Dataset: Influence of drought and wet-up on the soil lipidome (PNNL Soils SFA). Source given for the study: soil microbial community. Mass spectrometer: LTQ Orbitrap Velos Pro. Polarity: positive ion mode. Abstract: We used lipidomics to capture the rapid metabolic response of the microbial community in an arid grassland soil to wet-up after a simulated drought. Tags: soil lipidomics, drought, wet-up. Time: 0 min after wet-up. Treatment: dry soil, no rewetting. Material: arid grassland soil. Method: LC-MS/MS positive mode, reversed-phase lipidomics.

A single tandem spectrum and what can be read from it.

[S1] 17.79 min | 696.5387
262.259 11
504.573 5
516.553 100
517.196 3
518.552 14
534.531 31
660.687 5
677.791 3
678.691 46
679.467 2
Best ion formula, uncertain: C40H74NO8+. A better scan would help confirm this.
